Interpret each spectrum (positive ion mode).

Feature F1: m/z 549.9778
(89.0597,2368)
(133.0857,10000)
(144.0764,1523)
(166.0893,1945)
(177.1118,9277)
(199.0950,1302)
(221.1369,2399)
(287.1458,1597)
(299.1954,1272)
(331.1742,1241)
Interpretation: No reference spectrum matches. Formula: undetermined. Low-mass fragments fit 133.0857 C6H13O3+, 89.0597 C4H9O2+. Commonly read as 133.0857 (polyethylene glycol unit), 89.0597 (polyethylene glycol unit), though other structures fit. RT = 3.7 min

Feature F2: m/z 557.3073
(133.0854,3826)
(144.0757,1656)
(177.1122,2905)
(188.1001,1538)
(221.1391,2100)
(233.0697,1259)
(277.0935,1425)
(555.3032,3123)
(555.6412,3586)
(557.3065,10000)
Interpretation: [M+Na]+ of C30H46O8; a weak lead is Neriifolin, COC1C(O)C(C)OC(OC2CCC3(C)C(CCC4C3CCC3(C)C(C5=CC(=O)OC5)CCC43O)C2)C1O or something close to it. RT = 3.7 min

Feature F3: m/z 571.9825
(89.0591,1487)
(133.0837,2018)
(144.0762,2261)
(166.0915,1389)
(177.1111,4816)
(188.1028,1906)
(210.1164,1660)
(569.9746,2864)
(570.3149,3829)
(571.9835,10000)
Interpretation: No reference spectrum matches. Formula: undetermined. Low-mass fragments fit 144.0762 C5H10N3O2+, 89.0591 C4H9O2+. Commonly read as 89.0591 (polyethylene glycol unit), though other structures fit. RT = 3.7 min

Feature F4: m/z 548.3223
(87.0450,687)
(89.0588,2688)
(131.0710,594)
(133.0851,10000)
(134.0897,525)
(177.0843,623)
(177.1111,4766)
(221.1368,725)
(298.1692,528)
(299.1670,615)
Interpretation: Ion formula probably C23H50NO13+. RT = 3.7 min.
Possible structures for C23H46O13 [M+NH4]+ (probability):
0.21 O=C(O)CCOCCOCCOCCOCCOCCOCCOCCOCCOCCOCCO
0.09 COC(=O)COCCOCCOCCOCCOCCOCCOCCOCCOCCOCCO
0.70 not listed
Peaks:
221.1368 = C10H21O5+
177.1111 = C8H17O4+
133.0851 = C6H13O3+
89.0588 = C4H9O2+

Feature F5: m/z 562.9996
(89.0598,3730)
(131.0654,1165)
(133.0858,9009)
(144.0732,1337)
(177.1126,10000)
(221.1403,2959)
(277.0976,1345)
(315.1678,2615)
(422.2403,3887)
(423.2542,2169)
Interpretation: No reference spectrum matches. Formula: undetermined. Low-mass fragments fit 133.0858 C6H13O3+, 89.0598 C4H9O2+. Commonly read as 133.0858 (polyethylene glycol unit), 89.0598 (polyethylene glycol unit), though other structures fit. RT = 3.7 min

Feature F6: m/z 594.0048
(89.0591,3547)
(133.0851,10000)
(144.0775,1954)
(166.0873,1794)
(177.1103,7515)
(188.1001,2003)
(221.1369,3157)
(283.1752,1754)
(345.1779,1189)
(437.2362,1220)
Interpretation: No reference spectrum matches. Formula: undetermined. Low-mass fragments fit 89.0591 C4H9O2+. Commonly read as 89.0591 (polyethylene glycol unit), though other structures fit. RT = 3.8 min

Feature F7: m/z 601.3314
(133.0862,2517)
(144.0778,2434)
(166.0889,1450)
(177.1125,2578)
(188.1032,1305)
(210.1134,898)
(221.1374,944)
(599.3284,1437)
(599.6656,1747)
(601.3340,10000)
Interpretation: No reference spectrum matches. Formula: undetermined. Low-mass fragments fit 133.0862 C6H13O3+. Commonly read as 133.0862 (polyethylene glycol unit), though other structures fit. RT = 3.8 min

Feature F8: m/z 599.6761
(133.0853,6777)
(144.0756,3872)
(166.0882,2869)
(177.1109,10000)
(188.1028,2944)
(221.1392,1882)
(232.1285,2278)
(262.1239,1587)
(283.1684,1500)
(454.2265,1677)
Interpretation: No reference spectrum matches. Formula: undetermined. Low-mass fragments fit 144.0756 C5H10N3O2+. RT = 3.8 min

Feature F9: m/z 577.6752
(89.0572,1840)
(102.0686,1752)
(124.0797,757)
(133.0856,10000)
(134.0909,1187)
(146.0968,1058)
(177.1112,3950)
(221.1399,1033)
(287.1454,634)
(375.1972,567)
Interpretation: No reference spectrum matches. Formula: undetermined. Low-mass fragments fit 146.0968 C10H12N+, 133.0856 C6H13O3+. Commonly read as 133.0856 (polyethylene glycol unit), though other structures fit. RT = 3.8 min

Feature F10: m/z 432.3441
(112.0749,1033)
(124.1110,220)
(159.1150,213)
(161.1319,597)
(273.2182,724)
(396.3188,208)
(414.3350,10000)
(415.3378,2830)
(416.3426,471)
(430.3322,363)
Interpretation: [M+H]+ of C27H45NO3; a weak lead is CC1CNC2C(C)C3C(CC4C5CCC6CC(O)CCC6(C)C5CCC43C)OC2(O)C1 or something close to it. Likely class: Steroids and steroid derivatives. RT = 3.9 min.
Possible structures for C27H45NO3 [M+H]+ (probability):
0.24 CC1CNC2C(C)C3C(CC4C5CCC6CC(O)CCC6(C)C5CCC43C)OC2(O)C1
0.06 CC1CNC2(CC1O)OC1CC3C4CCC5CC(O)CCC5(C)C4CCC3(C)C1C2C
0.03 Peimine, CC1CCC2N(C1)CC1C3CC4C(CC(O)C5CC(O)CCC54C)C3CCC1C2(C)O
0.67 not listed
Peaks:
414.3350 = C27H44NO2+ (H2O lost)
161.1319 = C12H17+
112.0749 = C6H10NO+

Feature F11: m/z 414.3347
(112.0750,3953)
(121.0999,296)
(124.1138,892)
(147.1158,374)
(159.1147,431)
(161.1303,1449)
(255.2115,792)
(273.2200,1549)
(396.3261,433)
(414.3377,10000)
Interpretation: C27H44NO2+; most likely C27H43NO2 as [M+H]+. No structure assigned. A better scan would help confirm this. RT = 4.0 min.
Possible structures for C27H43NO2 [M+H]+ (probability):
0.19 CC(C)CCCC(C)C1CCC2C3CC(=O)C4=CC(=NO)CCC4(C)C3CCC12C
0.08 CC(CC1CCN(C)C1=O)C1CCC2C3CC=C4CC(O)CCC4(C)C3CCC12C
0.07 CC(C)CCCC(C)C1CCC2C3CC(=O)C4=CNC(=O)CCC4(C)C3CCC12C
0.05 CC(CN1CCC(=O)CC1)C1CCC2C3CC=C4CC(O)CCC4(C)C3CCC12C
0.61 not listed
Peaks:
414.3377 = C27H44NO2+ (precursor)
396.3261 = C27H42NO+ (H2O lost)
273.2200 = C19H29O+ (C8H15NO lost)
147.1158 = C11H15+
121.0999 = C9H13+
112.0750 = C6H10NO+

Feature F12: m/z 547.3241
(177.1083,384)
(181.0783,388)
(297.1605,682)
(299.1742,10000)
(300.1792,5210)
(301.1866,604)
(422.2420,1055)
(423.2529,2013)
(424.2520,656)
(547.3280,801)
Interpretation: C32H43N4O4+; most likely C32H42N4O4 as [M+H]+. No structure assigned. RT = 4.0 min.
Peaks:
547.3280 = C32H43N4O4+ (precursor)
423.2529 = C27H35O4+ (C5H8N4 lost)
422.2420 = C25H32N3O3+ (C7H11NO lost)
301.1866 = C13H25N4O4+
300.1792 = C13H24N4O4+•
299.1742 = C18H23N2O2+
297.1605 = C18H21N2O2+

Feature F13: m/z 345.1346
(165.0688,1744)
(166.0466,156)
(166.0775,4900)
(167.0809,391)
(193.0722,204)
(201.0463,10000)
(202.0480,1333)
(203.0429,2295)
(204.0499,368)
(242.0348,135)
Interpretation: Likely De(carboxymethoxy) cetirizine acetic acid, O=C(O)CN1CCN(C(c2ccccc2)c2ccc(Cl)cc2)CC1 (C19H21ClN2O2, [M+H]+). RT = 4.0 min.
Possible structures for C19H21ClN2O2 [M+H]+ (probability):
0.78 De(carboxymethoxy) cetirizine acetic acid, O=C(O)CN1CCN(C(c2ccccc2)c2ccc(Cl)cc2)CC1
0.22 not listed
Peaks:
201.0463 = C13H10Cl+ (C6H12N2O2 lost)
166.0775 = C13H10+•
165.0688 = C13H9+ (C6H13ClN2O2 lost)

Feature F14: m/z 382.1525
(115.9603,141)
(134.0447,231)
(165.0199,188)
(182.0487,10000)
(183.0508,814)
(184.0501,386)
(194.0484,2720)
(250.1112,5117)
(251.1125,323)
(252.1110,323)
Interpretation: Likely CSc1nc(NCC=C(C)C)c2ncn(C3OC(CO)C(O)C3O)c2n1 (C16H23N5O4S, [M+H]+). Likely class: Purine nucleosides. RT = 4.0 min.
Possible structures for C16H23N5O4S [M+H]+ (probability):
0.74 CSc1nc(NCC=C(C)C)c2ncn(C3OC(CO)C(O)C3O)c2n1
0.26 not listed
Peaks:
250.1112 = C11H16N5S+ (C5H8O4 lost)
182.0487 = C6H8N5S+

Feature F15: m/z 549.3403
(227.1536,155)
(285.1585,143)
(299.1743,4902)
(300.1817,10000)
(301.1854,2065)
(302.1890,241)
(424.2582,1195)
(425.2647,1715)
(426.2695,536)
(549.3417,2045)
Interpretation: C32H45N4O4+; most likely C32H44N4O4 as [M+H]+. No structure assigned. Likely class: Tetrapyrroles and derivatives. A better scan would help confirm this. RT = 4.1 min.
Peaks:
549.3417 = C32H45N4O4+ (precursor)
425.2647 = C25H35N3O3+•
424.2582 = C25H34N3O3+ (C7H11NO lost)
300.1817 = C18H24N2O2+•
299.1743 = C18H23N2O2+

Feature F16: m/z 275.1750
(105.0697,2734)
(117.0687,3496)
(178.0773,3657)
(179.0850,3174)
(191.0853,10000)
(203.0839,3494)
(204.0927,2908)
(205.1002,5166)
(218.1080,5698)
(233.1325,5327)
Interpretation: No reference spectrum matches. Formula: undetermined. Low-mass fragments fit 117.0687 C9H9+, 105.0697 C8H9+. RT = 4.1 min

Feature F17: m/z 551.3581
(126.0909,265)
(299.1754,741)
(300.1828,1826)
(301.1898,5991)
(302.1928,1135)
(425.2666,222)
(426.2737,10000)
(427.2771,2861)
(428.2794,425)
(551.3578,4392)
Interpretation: Ion formula probably C32H47N4O4+. RT = 4.1 min.
Peaks:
551.3578 = C32H47N4O4+ (precursor)
426.2737 = C25H36N3O3+ (C7H11NO lost)
301.1898 = C18H25N2O2+
300.1828 = C18H24N2O2+•
299.1754 = C18H23N2O2+

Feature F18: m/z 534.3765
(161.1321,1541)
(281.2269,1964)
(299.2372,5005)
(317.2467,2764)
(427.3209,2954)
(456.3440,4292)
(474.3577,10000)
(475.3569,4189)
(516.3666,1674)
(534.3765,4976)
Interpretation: C31H52NO6+; most likely C31H51NO6 as [M+H]+. No structure assigned. RT = 4.2 min.
Peaks:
534.3765 = C31H52NO6+ (precursor)
516.3666 = C31H50NO5+ (H2O lost)
474.3577 = C29H48NO4+ (C2H4O2 lost)
456.3440 = C29H46NO3+ (C2H6O3 lost)
427.3209 = C28H43O3+ (C3H9NO3 lost)
317.2467 = C21H33O2+
299.2372 = C21H31O+
281.2269 = C21H29+
161.1321 = C12H17+

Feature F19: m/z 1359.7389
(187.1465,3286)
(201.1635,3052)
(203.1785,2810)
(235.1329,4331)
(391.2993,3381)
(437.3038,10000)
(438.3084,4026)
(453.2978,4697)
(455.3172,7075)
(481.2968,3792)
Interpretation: [M+H]+ of C72H110O24; probably Coreanoside F1, CC1CCC2(C(=O)OC3OC(CO)C(O)C(O)C3O)CCC3(C)C(=CCC4C5(C)CC(O)C(O)C(C)(C(=O)OC6C(O)CC7(C)C(CCC8(C)C7CC=C7C9C(C(=O)OC%10OC(CO)C(O)C(O)C%10O)(CCC(C)C9(C)O)CCC78C)C6(CO)C(=O)O)C5CCC43C)C2C1(C)O or a near isomer. RT = 4.3 min.
Possible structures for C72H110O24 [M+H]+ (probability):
0.26 Coreanoside F1, CC1CCC2(C(=O)OC3OC(CO)C(O)C(O)C3O)CCC3(C)C(=CCC4C5(C)CC(O)C(O)C(C)(C(=O)OC6C(O)CC7(C)C(CCC8(C)C7CC=C7C9C(C(=O)OC%10OC(CO)C(O)C(O)C%10O)(CCC(C)C9(C)O)CCC78C)C6(CO)C(=O)O)C5CCC43C)C2C1(C)O
0.07 CC1(C)CCC2(C(=O)OC3OC(CO)C(O)C(O)C3O)CCC3(C)C(=CCC4C5(C)CC(O)C(O)C(C)(C(=O)OC6C(O)CC7(C)C(CCC8(C)C7CC=C7C9C(O)C(C)(C)CCC9(C(=O)OC9OC(CO)C(O)C(O)C9O)CCC78C)C6(CO)C(=O)O)C5CCC43C)C2C1O
0.67 not listed
Peaks:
481.2968 = C23H45O10+
453.2978 = C29H41O4+
437.3038 = C29H41O3+
391.2993 = C28H39O+
235.1329 = C14H19O3+
203.1785 = C15H23+
201.1635 = C15H21+
187.1465 = C14H19+

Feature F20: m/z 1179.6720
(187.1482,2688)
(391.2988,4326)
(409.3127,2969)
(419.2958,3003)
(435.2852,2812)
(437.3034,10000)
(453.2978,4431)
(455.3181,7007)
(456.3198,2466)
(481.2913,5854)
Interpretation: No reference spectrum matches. Formula: undetermined. RT = 4.3 min

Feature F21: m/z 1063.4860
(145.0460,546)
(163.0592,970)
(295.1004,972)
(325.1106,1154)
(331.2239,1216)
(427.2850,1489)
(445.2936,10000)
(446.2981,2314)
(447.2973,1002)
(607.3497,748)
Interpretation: C50H79O24+; most likely C50H78O24 as [M+H]+. No structure assigned. RT = 4.3 min.
Possible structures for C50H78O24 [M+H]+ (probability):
0.30 CC1CCC2(OC1)OC1CC3C4CCC5CC(OC6OC(CO)C(OC7OC(CO)C(O)C(OC8OCC(O)C(O)C8O)C7OC7OC(CO)C(O)C(O)C7O)C(O)C6O)C(O)CC5(C)C4=CC(=O)C3(C)C1C2C
0.70 not listed
Peaks:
607.3497 = C26H55O15+
445.2936 = C27H41O5+
427.2850 = C27H39O4+
331.2239 = C21H31O3+
325.1106 = C12H21O10+
295.1004 = C11H19O9+
163.0592 = C6H11O5+

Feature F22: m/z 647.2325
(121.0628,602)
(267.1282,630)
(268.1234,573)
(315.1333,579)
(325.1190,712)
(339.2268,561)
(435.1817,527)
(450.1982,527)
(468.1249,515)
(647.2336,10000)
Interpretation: [M+Na]+ of C36H36N2O8; probably Grossamide or its isomer, COc1cc(C2Oc3c(OC)cc(C=CC(=O)NCCc4ccc(O)cc4)cc3C2C(=O)NCCc2ccc(O)cc2)ccc1O or a near isomer. This ion alone may not settle the call. RT = 4.4 min.
Peaks:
647.2336 = C36H36N2NaO8+ (precursor)
435.1817 = C30H24N2Na+
268.1234 = C21H16+•
121.0628 = C6H10NaO+

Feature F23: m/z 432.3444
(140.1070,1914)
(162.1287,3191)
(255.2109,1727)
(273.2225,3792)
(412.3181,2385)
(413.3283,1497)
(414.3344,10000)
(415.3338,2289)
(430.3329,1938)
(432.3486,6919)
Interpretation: C27H46NO3+; most likely C27H45NO3 as [M+H]+. No structure assigned. A better scan would help confirm this. RT = 4.4 min.
Possible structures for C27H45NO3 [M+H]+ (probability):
0.16 CC1CNC2(OC3CC4C5CCC6CC(O)CCC6(C)C5CCC4(C)C3C2C)C(O)C1
0.08 Peimine, CC1CCC2N(C1)CC1C3CC4C(CC(O)C5CC(O)CCC54C)C3CCC1C2(C)O
0.08 CC1CNC2C(C)C3C(CC4C5CCC6CC(O)CCC6(C)C5CCC43C)OC2(O)C1
0.04 CC1CNC2(CC1O)OC1CC3C4CCC5CC(O)CCC5(C)C4CCC3(C)C1C2C
0.64 not listed
Peaks:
432.3486 = C27H46NO3+ (precursor)
414.3344 = C27H44NO2+ (H2O lost)
413.3283 = C27H43NO2+•
255.2109 = C19H27+ (C8H19NO3 lost)
140.1070 = C8H14NO+

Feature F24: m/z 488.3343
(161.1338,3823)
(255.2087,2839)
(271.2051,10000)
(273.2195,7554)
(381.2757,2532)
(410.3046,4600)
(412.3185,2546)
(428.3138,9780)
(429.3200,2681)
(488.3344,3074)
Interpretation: [M+H]+ of C29H45NO5; a weak lead is CC(=O)OC1CCC2(C)C(CCC3C2CCC2(C)C3CC3OC4(OCC(C)CC4=NO)C(C)C32)C1 or something close to it. Likely class: Steroids and steroid derivatives. RT = 4.4 min.
Possible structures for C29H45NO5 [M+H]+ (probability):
0.17 CC(=O)OC1CCC2(C)C(CCC3C2CCC2(C)C3CC3OC4(OCC(C)CC4=NO)C(C)C32)C1
0.04 CC(=O)OC1CCC2(C)C(CCC3C2CCC2(C)C3CC3OC4(CC(C)CO4)C(=NO)C(C)C32)C1
0.79 not listed
Peaks:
488.3344 = C29H46NO5+ (precursor)
428.3138 = C27H42NO3+ (C2H4O2 lost)
412.3185 = C27H42NO2+ (C2H4O3 lost)
410.3046 = C27H40NO2+ (C2H6O3 lost)
381.2757 = C26H37O2+ (C3H9NO3 lost)
273.2195 = C19H29O+
271.2051 = C19H27O+
255.2087 = C19H27+

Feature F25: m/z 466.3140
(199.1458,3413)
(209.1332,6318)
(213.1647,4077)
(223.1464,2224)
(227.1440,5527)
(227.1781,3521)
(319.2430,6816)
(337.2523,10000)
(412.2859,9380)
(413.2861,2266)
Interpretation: Composition C26H44NO6+; not identified further. This ion alone may not settle the call. RT = 4.5 min

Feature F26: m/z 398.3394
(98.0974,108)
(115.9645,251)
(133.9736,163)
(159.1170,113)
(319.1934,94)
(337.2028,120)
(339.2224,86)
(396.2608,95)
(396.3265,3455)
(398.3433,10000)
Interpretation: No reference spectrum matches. Ranked ion formulas (unconfirmed): C27H44NO+ 0.33. RT = 4.5 min

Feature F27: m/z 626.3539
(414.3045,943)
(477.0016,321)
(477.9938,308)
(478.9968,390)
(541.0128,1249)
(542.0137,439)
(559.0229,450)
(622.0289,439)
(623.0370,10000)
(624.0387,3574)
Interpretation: Composition C32H52NO11+; not identified further. Much of the strong signal is not assigned to this ion. RT = 4.5 min

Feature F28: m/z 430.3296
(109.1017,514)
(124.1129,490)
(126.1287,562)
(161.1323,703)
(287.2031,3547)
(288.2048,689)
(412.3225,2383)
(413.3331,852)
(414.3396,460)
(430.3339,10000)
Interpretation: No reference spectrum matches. Formula: undetermined. Low-mass fragments fit 161.1323 C12H17+, 109.1017 C8H13+. RT = 4.6 min

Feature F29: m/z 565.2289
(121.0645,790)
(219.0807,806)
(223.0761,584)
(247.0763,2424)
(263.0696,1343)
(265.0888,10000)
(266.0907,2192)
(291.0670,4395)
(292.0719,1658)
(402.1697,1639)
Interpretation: [M+H]+ of C34H32N2O6; a weak lead is O=C(C=Cc1ccc2c(c1)C(C(=O)NCCc1ccc(O)cc1)C(c1ccc(O)cc1)O2)NCCc1ccc(O)cc1 or something close to it. RT = 4.6 min.
Possible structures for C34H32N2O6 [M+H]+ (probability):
0.49 O=C(C=Cc1ccc2c(c1)C(C(=O)NCCc1ccc(O)cc1)C(c1ccc(O)cc1)O2)NCCc1ccc(O)cc1
0.51 not listed
Peaks:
402.1697 = C25H24NO4+ (C9H9NO2 lost)
265.0888 = C20H11N+•
263.0696 = C17H11O3+
219.0807 = C16H11O+
121.0645 = C8H9O+

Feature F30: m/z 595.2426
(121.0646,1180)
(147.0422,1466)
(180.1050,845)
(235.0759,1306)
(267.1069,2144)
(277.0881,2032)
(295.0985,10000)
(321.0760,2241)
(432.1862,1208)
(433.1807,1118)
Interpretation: [M+H]+ of C35H34N2O7; a weak lead is COc1cc(C2Oc3ccc(C=CC(=O)NCCc4ccc(O)cc4)cc3C2C(=O)NCCc2ccc(O)cc2)ccc1O or something close to it. RT = 4.6 min.
Possible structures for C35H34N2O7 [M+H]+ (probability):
0.36 COc1cc(C2Oc3ccc(C=CC(=O)NCCc4ccc(O)cc4)cc3C2C(=O)NCCc2ccc(O)cc2)ccc1O
0.07 COc1cc(C=CC(=O)NCCc2ccc(O)cc2)cc2c1OC(c1ccc(O)cc1)C2C(=O)NCCc1ccc(O)cc1 (in silico)
0.57 not listed
Peaks:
321.0760 = C19H13O5+
295.0985 = C21H13NO+•
277.0881 = C21H11N+•
235.0759 = C16H11O2+
121.0646 = C8H9O+

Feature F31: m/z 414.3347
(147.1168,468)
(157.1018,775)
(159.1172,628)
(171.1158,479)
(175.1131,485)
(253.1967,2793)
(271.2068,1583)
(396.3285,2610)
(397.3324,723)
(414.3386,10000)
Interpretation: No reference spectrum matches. Formula: undetermined. Low-mass fragments fit 171.1158 C13H15+, 159.1172 C12H15+, 147.1168 C11H15+. RT = 4.6 min

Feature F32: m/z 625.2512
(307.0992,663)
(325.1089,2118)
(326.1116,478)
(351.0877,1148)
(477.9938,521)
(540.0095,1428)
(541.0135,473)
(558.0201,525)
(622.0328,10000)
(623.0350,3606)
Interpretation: Composition C36H37N2O8+; not identified further. Much of the strong signal is not assigned to this ion. RT = 4.6 min

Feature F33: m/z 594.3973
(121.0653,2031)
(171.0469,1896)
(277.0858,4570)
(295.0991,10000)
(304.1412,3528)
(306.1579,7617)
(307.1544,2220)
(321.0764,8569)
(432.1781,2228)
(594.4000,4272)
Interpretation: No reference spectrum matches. Formula: undetermined. Low-mass fragments fit 121.0653 C8H9O+. RT = 4.7 min

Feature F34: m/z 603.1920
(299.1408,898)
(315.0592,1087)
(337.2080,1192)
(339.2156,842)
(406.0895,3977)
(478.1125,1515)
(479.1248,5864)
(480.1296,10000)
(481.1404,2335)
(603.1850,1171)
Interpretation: Ion formula probably C28H35N4O7S2+. RT = 4.9 min.
Peaks:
481.1404 = C25H25N2O6S+ (C3H10N2OS lost)
480.1296 = C26H26NO4S2+ (C2H9N3O3 lost)
479.1248 = C25H23N2O6S+ (C3H12N2OS lost)
478.1125 = C26H24NO4S2+ (C2H11N3O3 lost)

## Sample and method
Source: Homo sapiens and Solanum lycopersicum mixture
Mass spectrometer: maXis
Extract: 70/30 methanol/water, SPE Oasis HLB
Serum percent: 20
Material: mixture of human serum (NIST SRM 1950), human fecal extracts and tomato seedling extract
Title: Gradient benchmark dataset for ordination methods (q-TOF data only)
